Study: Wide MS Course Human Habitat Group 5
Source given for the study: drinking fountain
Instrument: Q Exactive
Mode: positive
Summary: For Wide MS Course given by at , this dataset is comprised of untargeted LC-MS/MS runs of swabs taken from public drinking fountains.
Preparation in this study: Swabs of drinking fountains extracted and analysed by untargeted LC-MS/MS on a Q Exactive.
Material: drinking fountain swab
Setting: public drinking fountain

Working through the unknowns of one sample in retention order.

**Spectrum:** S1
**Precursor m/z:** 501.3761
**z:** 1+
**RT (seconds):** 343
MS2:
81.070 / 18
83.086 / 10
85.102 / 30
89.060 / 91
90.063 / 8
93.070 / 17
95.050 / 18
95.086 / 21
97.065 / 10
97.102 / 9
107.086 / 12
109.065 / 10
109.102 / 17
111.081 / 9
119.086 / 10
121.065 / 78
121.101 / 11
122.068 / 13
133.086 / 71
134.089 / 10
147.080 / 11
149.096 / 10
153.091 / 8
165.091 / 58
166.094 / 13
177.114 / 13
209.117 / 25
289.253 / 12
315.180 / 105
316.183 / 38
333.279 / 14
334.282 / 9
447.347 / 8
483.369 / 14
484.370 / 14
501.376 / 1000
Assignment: Likely formula C26H54O7 ([M+Na]+, ion C26H54NaO7+). This ion alone may not settle the call. (p = 0.78).
Peak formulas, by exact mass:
  81.070 C6H9+
  83.086 C6H11+
  85.102 C6H13+
  93.070 C7H9+
  95.050 C6H7O+
  95.086 C7H11+
  97.065 C6H9O+
  97.102 C7H13+
  107.086 C8H11+
  109.065 C7H9O+
  109.102 C8H13+
  111.081 C7H11O+
  119.086 C9H11+
  121.065 C8H9O+
  147.080 C10H11O+
  165.091 C10H13O2+
  209.117 C12H17O3+
  501.376 precursor

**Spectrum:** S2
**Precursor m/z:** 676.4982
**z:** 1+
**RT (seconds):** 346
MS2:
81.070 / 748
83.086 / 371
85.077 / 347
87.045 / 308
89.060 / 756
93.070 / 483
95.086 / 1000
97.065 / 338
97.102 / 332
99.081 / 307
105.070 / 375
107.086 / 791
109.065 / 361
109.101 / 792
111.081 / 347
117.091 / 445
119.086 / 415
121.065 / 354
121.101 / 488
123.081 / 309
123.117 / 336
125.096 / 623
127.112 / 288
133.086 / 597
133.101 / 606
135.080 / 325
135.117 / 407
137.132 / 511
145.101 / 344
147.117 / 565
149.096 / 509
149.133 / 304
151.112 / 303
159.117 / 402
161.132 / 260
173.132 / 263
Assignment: Tentatively CCCCCCCCCCCCc1ccc(OCCOCCOCCOCCOCCOCCOCCOCCOCCO)cc1 or a related isomer (C36H66O10, [M+NH4]+). A better scan would help confirm this. (p = 0.52).
Peak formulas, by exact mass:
  81.070 C6H9+
  83.086 C6H11+
  87.045 C4H7O2+
  93.070 C7H9+
  95.086 C7H11+
  97.065 C6H9O+
  97.102 C7H13+
  99.081 C6H11O+
  105.070 C8H9+
  107.086 C8H11+
  109.065 C7H9O+
  109.101 C8H13+
  111.081 C7H11O+
  117.091 C6H13O2+
  119.086 C9H11+
  121.065 C8H9O+
  123.117 C9H15+
  127.112 C8H15O+
  135.117 C10H15+
  137.132 C10H17+
  145.101 C11H13+
  147.117 C11H15+
  149.133 C11H17+
  151.112 C10H15O+
  159.117 C12H15+
  161.132 C12H17+
  173.132 C13H17+
Structure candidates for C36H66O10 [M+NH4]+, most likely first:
  CCCCCCCCCCCCc1ccc(OCCOCCOCCOCCOCCOCCOCCOCCOCCO)cc1: 0.25
  other: 0.75

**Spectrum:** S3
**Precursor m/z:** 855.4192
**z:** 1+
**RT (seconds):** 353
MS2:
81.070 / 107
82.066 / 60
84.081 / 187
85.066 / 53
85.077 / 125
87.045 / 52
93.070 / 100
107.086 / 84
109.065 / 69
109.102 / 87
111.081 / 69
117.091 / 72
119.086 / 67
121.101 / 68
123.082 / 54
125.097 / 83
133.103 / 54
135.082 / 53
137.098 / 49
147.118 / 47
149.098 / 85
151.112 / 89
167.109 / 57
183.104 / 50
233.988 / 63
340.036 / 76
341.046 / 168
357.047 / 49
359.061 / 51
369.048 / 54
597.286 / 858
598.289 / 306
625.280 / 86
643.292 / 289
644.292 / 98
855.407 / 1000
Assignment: Small ions: 151.112 C10H15O+, 119.086 C9H11+, 117.091 C6H13O2+, 111.081 C7H11O+, 109.102 C8H13+, 109.065 C7H9O+, 107.086 C8H11+, 93.070 C7H9+, 85.077 C4H9N2+, 84.081 C5H10N+, 81.070 C6H9+. Often a marker: 84.081 (lysine or pipecolate immonium); isomers are possible. Formula: undetermined. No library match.

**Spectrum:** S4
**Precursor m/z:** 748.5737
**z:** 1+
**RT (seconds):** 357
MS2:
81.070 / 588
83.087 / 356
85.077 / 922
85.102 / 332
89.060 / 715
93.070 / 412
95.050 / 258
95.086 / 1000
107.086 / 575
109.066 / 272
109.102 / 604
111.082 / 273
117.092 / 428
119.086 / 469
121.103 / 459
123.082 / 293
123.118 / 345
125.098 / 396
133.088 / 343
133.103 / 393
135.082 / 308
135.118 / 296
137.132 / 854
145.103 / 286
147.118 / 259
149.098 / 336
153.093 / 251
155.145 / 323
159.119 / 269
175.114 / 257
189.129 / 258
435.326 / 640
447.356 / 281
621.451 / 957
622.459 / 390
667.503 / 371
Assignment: Small ions: 137.132 C10H17+, 119.086 C9H11+, 109.102 C8H13+, 107.086 C8H11+, 95.086 C7H11+, 93.070 C7H9+, 89.060 C4H9O2+, 85.077 C4H9N2+, 81.070 C6H9+. Often a marker: 89.060 (polyethylene glycol unit); isomers are possible. Formula: undetermined. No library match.

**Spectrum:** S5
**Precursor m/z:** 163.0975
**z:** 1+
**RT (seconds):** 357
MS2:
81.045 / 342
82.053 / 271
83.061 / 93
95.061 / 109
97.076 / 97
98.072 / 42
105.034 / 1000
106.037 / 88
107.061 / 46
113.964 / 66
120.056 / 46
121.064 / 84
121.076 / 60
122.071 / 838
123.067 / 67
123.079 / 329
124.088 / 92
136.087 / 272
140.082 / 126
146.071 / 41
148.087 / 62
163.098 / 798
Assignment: Ion formula C8H11N4+; adduct and structure open. (p = 1.00).
Peak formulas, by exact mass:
  81.045 C4H5N2+ loss of C4H6N2
  83.061 C4H7N2+ loss of C4H4N2
  95.061 C5H7N2+ loss of C3H4N2
  97.076 C5H9N2+ loss of C3H2N2
  98.072 C4H8N3+ loss of C4H3N
  107.061 C6H7N2+ loss of C2H4N2
  120.056 C6H6N3+ loss of C2H5N
  121.076 C7H9N2+ loss of CH2N2
  122.071 C6H8N3+ loss of C2H3N
  124.088 C6H10N3+ loss of C2HN
  136.087 C7H10N3+ loss of HCN
  146.071 C8H8N3+ loss of NH3
  163.098 precursor

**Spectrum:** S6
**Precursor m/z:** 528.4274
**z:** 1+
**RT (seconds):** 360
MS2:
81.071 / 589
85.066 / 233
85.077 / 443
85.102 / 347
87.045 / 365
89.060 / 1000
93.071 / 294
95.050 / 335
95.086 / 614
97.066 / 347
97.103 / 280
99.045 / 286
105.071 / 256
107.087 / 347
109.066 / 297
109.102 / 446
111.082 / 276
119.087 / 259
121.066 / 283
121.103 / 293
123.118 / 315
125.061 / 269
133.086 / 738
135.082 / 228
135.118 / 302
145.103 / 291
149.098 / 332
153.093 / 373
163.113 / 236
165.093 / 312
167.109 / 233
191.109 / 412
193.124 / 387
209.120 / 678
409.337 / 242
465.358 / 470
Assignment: Small ions: 109.102 C8H13+, 95.086 C7H11+, 89.060 C4H9O2+, 85.077 C4H9N2+, 81.071 C6H9+. Often a marker: 89.060 (polyethylene glycol unit); isomers are possible. Formula candidates: C30H58NO6+ (42% of fragment height). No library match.

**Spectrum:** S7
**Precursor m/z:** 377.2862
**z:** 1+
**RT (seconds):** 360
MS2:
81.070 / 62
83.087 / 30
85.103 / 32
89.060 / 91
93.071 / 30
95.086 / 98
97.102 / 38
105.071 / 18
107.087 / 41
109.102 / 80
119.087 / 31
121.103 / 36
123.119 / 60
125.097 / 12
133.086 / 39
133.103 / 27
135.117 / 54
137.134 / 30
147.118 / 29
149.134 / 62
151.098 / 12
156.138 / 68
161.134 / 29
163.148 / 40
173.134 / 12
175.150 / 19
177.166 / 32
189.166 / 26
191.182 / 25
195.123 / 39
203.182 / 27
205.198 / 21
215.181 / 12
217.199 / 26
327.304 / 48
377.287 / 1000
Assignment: Small ions: 163.148 C12H19+, 156.138 C9H18NO+, 135.117 C10H15+, 109.102 C8H13+, 97.102 C7H13+, 95.086 C7H11+, 89.060 C4H9O2+, 81.070 C6H9+. Often a marker: 89.060 (polyethylene glycol unit); isomers are possible. Formula: undetermined. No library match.

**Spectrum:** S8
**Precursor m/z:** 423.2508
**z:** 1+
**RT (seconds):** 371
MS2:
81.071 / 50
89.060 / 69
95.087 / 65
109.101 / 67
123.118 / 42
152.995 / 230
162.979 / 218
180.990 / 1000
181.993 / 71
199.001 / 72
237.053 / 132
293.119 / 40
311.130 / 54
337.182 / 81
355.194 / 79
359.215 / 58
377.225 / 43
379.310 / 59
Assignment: Tentative composition C20H40O7P+. (p = 0.62).
Peak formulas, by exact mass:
  89.060 C4H9O2+
  109.101 C8H13+
  152.995 C3H6O5P+
  162.979 C4H4O5P+
  180.990 C4H6O6P+
  199.001 C4H8O7P+
  237.053 C8H14O6P+
Structure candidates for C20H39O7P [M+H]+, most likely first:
  dibutyl 2-dibutoxyphosphorylbutanedioate, CCCCOC(=O)CC(C(=O)OCCCC)P(=O)(OCCCC)OCCCC: 0.36
  other: 0.64

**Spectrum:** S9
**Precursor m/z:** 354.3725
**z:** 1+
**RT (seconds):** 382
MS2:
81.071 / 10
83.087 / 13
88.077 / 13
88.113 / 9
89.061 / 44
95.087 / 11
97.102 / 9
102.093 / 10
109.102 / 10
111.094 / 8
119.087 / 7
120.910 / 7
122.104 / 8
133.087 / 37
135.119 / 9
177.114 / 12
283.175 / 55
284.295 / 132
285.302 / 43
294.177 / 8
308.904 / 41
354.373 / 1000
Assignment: [M+H]+ of C23H47NO; probably amylamine-C18:0, CCCCCCCCCCCCCCCCCC(=O)NCCCCC or a near isomer.

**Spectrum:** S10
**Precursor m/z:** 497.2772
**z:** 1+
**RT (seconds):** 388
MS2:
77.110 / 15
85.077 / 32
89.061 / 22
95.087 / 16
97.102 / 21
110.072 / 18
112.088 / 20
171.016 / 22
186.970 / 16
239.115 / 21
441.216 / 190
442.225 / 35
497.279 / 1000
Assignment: Tentative composition C24H41N4O5S+. A better scan would help confirm this. (p = 0.61).
Peak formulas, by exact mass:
  85.077 C4H9N2+
  97.102 C7H13+
  171.016 C4H3N4O4+
  441.216 C20H33N4O5S+ loss of C4H8
  442.225 C20H34N4O5S+•
  497.279 precursor
Structure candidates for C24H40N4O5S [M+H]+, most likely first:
  Cc1c(C)c(S(=O)(=O)NC(N)=NCCCC(N)C(=O)OC(C)(C)C)c(C)c2c1OC(C)(C)CC2: 0.36
  other: 0.64

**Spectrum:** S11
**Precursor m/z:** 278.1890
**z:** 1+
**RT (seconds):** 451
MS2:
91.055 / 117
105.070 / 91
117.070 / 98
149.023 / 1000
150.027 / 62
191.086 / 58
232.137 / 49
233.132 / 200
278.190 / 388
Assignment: Ion formula C20H24N+; adduct and structure open. Much of the strong signal is not assigned to this ion.

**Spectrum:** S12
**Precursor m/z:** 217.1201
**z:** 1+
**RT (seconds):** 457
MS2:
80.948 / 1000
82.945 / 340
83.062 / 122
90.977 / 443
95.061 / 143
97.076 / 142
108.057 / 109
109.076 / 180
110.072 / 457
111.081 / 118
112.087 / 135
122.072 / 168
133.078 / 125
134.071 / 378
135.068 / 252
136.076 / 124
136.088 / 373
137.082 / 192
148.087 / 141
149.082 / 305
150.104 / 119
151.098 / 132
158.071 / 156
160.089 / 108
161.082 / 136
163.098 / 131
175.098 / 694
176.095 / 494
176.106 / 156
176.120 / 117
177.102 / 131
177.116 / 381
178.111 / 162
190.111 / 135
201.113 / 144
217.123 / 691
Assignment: Small ions: 161.082 C8H9N4+, 158.071 C9H8N3+, 137.082 C6H9N4+, 134.071 C7H8N3+, 111.081 C7H11O+, 109.076 C6H9N2+, 97.076 C5H9N2+, 95.061 C5H7N2+. Formula: undetermined. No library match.
